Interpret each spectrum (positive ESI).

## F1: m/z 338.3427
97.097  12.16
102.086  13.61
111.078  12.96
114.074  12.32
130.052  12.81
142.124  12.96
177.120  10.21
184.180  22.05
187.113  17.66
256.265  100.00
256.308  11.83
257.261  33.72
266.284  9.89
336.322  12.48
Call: Composition C22H44NO+; not identified further. A better scan would help confirm this. Some main peaks are unassigned, so the spectrum may be mixed. RT 532 s.

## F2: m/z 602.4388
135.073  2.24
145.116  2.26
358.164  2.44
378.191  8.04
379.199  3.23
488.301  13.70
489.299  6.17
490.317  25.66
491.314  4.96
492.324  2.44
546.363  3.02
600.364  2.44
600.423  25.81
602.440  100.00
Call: Best ion formula, uncertain: C34H61NNaO6+. A better scan would help confirm this. Confidence 0.82. RT 533 s.
Fragment ions: 602.440 precursor; 490.317 C26H45NNaO6+; 488.301 C26H43NNaO6+; 379.199 C18H30NNaO6+•; 378.191 C18H29NNaO6+

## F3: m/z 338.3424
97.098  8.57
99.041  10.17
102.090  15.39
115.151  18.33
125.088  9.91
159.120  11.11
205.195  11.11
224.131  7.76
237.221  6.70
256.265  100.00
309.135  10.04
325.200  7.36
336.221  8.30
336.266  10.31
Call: [M+H]+ of C22H43NO; probably N-cyclohexylhexadecanamide, CCCCCCCCCCCCCCCC(=O)NC1CCCCC1 or a near isomer. Likely class: Fatty Acyls. A better scan would help confirm this. Confidence 0.70. RT 533 s.
Fragment ions: 256.265 C16H34NO+; 237.221 C16H29O+; 102.090 C5H12NO+
Chance of each structure for C22H43NO [M+H]+: N-cyclohexylhexadecanamide, CCCCCCCCCCCCCCCC(=O)NC1CCCCC1 0.70; other 0.30

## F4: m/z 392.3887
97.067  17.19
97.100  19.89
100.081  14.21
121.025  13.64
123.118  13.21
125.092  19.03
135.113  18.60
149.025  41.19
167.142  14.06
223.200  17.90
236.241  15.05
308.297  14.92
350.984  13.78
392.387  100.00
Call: Best ion formula, uncertain: C26H50NO+. A better scan would help confirm this. RT 534 s.

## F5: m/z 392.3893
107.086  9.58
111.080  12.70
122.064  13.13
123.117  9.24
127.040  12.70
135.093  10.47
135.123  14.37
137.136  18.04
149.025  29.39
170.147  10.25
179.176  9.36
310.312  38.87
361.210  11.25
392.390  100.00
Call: Best ion formula, uncertain: C26H50NO+. A better scan would help confirm this. RT 535 s.

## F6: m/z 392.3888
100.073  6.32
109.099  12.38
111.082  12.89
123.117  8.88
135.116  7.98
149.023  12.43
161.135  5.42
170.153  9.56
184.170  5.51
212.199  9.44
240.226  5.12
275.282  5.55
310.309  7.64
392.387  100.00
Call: Best ion formula, uncertain: C26H50NO+. A better scan would help confirm this. RT 535 s.

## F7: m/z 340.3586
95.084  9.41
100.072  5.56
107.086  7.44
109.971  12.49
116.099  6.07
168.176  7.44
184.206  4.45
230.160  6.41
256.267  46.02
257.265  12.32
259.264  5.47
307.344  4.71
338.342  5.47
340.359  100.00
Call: Composition C22H46NO+; not identified further. A better scan would help confirm this. RT 538 s.

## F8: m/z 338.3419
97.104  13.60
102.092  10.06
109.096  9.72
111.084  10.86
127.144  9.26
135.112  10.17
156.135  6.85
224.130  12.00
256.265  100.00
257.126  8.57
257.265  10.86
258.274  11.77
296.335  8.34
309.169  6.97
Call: Ion C22H44NO+, likely [M+H]+ of C22H43NO; structure open. Confidence 0.73. RT 539 s.
Fragment ions: 256.265 C16H34NO+; 102.092 C5H12NO+

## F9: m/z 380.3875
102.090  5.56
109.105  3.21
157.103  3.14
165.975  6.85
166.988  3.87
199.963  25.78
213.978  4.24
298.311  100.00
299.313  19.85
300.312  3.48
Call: Ion C25H50NO+, likely [M+H]+ of C25H49NO; structure open. Confidence 0.75. RT 539 s.
Fragment ions: 298.311 C19H40NO+
Chance of each structure for C25H49NO [M+H]+: CCCCCCCCCCCCCCCCCCC(=O)NC1CCCCC1 (in silico) 0.13; CCCCCCCCCCCCCCCCCC(=O)N(C)C1CCCCC1 (in silico) 0.06; other 0.81

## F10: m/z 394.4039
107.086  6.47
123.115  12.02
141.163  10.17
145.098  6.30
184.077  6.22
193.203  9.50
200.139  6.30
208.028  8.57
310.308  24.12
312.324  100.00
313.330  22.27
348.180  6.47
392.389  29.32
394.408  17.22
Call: Best ion formula, uncertain: C26H52NO+. Confidence 0.89. RT 540 s.
Fragment ions: 394.408 precursor; 312.324 C20H42NO+; 141.163 C10H21+; 107.086 C8H11+

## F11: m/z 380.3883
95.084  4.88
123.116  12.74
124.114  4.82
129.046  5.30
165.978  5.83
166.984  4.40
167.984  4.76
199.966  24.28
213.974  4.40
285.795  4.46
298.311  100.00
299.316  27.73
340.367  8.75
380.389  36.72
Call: Ion C25H50NO+, likely [M+H]+ of C25H49NO; structure open. Confidence 0.73. RT 541 s.
Fragment ions: 380.389 precursor; 298.311 C19H40NO+; 123.116 C9H15+
Chance of each structure for C25H49NO [M+H]+: CCCCCCCCCCCCCCCCCCC(=O)NC1CCCCC1 (in silico) 0.13; CCCCCCCCCCCCCCCCCC(=O)N(C)C1CCCCC1 (in silico) 0.06; other 0.81

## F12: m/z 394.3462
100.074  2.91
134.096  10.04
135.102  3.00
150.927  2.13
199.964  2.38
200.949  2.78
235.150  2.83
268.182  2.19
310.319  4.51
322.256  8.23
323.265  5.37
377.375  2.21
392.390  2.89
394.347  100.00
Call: [M+H]+ of C28H43N; best candidate, uncertain: DODPA, CC(C)(C)CC(C)(C)c1ccc(Nc2ccc(C(C)(C)CC(C)(C)C)cc2)cc1. RT 544 s.

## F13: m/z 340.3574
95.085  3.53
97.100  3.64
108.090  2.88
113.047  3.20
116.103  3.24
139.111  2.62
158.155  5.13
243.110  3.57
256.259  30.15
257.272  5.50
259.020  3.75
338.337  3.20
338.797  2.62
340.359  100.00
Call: Ion C22H46NO+, likely [M+H]+ of C22H45NO; structure open. RT 545 s.

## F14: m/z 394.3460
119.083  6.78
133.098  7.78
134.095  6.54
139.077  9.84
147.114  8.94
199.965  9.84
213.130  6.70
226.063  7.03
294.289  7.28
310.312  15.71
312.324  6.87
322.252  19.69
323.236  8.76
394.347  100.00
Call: Likely DODPA, CC(C)(C)CC(C)(C)c1ccc(Nc2ccc(C(C)(C)CC(C)(C)C)cc2)cc1 (C28H43N, [M+H]+). RT 545 s.

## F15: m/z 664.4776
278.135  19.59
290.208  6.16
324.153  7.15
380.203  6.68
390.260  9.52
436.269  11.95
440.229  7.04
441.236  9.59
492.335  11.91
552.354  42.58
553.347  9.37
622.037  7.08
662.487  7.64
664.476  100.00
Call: Best ion formula, uncertain: C38H66NO8+. A better scan would help confirm this. Confidence 0.79. RT 549 s.
Fragment ions: 664.476 precursor; 552.354 C30H50NO8+; 492.335 C28H46NO6+; 441.236 C22H35NO8+•; 440.229 C22H34NO8+; 436.269 C24H38NO6+; 324.153 C24H20O+•

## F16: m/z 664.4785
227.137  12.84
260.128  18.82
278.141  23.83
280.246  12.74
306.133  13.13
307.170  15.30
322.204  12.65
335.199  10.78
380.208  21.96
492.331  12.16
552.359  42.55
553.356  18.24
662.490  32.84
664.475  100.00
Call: Best ion formula, uncertain: C38H66NO8+. A better scan would help confirm this. RT 549 s.

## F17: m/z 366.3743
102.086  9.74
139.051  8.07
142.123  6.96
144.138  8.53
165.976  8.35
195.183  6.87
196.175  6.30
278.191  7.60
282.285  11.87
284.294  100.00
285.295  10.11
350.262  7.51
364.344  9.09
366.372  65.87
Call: [M+H]+ of C24H47NO; probably N-cyclohexyloctadecanamide, CCCCCCCCCCCCCCCCCC(=O)NC1CCCCC1 or a near isomer. A better scan would help confirm this. Confidence 0.73. RT 551 s.
Fragment ions: 366.372 precursor; 284.294 C18H38NO+; 144.138 C8H18NO+; 142.123 C8H16NO+
Chance of each structure for C24H47NO [M+H]+: N-cyclohexyloctadecanamide, CCCCCCCCCCCCCCCCCC(=O)NC1CCCCC1 0.73; other 0.27

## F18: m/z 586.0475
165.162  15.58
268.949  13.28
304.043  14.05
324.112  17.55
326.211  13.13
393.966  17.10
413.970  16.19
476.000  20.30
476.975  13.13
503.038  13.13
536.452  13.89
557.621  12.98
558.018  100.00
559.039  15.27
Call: Precursor loses HCN to 559.039, C2H4 to 558.018. RT 564 s.

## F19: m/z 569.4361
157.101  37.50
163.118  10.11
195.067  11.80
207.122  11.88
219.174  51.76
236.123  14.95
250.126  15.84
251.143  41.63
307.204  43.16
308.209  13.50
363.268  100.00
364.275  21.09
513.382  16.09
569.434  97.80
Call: Small ions: 157.101 C12H13+. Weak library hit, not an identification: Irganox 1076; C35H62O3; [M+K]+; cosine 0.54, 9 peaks. RT 565 s.

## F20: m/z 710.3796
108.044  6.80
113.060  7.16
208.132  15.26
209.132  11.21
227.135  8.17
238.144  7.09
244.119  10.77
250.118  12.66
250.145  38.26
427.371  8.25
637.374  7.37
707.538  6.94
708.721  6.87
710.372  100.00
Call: Unknown. RT 566 s.

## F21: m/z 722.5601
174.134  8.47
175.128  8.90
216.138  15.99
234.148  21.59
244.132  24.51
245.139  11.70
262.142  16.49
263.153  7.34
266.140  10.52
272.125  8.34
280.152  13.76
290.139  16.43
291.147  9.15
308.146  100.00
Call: Formula candidates: C42H76NO8+, score 0.14. RT 568 s.

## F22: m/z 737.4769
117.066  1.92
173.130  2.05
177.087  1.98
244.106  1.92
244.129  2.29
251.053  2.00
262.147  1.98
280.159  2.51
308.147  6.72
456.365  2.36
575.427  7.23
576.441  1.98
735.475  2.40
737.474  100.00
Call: Precursor loses C6H10O5 to 575.427. RT 569 s.

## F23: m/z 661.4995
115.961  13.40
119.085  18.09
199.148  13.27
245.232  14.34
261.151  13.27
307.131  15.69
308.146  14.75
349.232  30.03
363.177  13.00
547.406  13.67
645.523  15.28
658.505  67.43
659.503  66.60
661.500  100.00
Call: Small ions: 119.085 C9H11+. RT 570 s.

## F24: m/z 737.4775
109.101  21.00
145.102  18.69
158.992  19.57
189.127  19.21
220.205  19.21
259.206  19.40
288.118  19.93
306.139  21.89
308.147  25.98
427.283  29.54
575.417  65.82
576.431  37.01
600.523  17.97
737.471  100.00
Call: Small ions: 145.102 C11H13+, 109.101 C8H13+. RT 571 s.

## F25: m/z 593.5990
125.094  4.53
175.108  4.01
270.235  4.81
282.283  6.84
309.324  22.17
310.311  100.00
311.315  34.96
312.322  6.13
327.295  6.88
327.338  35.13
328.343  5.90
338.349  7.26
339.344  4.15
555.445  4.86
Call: Best ion formula, uncertain: C38H77N2O2+. A better scan would help confirm this. Confidence 0.72. RT 572 s.
Fragment ions: 327.338 C20H43N2O+; 310.311 C20H40NO+
Chance of each structure for C38H76N2O2 [M+H]+: CCCCCCCCCCCCCCCCCC(=O)NCCNC(=O)CCCCCCCCCCCCCCCCC 0.24; CC(C)CCCCCCCCCCCCCCC(=O)NCCNC(=O)CCCCCCCCCCCCCCC(C)C 0.04; other 0.72

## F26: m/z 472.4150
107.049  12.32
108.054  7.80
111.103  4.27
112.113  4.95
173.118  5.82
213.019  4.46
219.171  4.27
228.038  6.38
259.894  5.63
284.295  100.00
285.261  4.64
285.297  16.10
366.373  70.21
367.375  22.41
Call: Formula candidates: C31H54NO2+, score 0.73. If right, neutral C31H53NO2, [M+H]+. Under C31H54NO2+: assigned ions: 366.373 C24H48NO+, 284.295 C18H38NO+, 112.113 C7H14N+, 107.049 C7H7O+. RT 573 s.

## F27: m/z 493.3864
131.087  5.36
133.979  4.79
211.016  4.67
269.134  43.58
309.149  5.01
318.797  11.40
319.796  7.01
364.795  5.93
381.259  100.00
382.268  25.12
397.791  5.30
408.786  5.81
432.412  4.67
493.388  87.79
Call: Ion C28H54NaO5+, likely [M+Na]+ of C28H54O5; structure open. A better scan would help confirm this. Confidence 0.76. RT 574 s.
Fragment ions: 493.388 precursor; 381.259 C20H38NaO5+; 131.087 C10H11+
Chance of each structure for C28H54O5 [M+Na]+: 2-ethylhexyl 6-[6-(2-ethylhexoxy)-6-oxohexoxy]hexanoate, CCCCC(CC)COC(=O)CCCCCOCCCCCC(=O)OCC(CC)CCCC 0.17; other 0.83

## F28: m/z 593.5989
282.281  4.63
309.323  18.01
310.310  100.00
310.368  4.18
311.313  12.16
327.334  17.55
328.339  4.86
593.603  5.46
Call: Ion C38H77N2O2+, likely [M+H]+ of C38H76N2O2; structure open. A better scan would help confirm this. Confidence 0.70. RT 574 s.
Fragment ions: 593.603 precursor; 310.310 C20H40NO+; 282.281 C18H36NO+
Chance of each structure for C38H76N2O2 [M+H]+: CCCCCCCCCCCCCCCCCC(=O)NCCNC(=O)CCCCCCCCCCCCCCCCC 0.24; CC(C)CCCCCCCCCCCCCCC(=O)NCCNC(=O)CCCCCCCCCCCCCCC(C)C 0.04; other 0.72

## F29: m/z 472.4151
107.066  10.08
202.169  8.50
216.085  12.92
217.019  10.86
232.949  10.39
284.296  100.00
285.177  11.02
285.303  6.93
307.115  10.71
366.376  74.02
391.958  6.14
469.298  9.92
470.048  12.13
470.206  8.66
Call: Formula candidates: C31H54NO2+, score 0.43. RT 574 s.

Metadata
Organism or sample type: Trachymyrmex septentrionalis fungus garden (with Leucoagaricus fungus)
Instrument: maXis
Material: fungus garden
Method: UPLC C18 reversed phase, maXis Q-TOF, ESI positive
Extract: dichloromethane-methanol 2:1
Latitude and longitude as deposited: 40.89 N, 72.82 W
Setting: New York (colony collection site)
Health: healthy
Title: Fungus-growing T. septentrionalis Gardens Extracts LC-MS/MS
Repository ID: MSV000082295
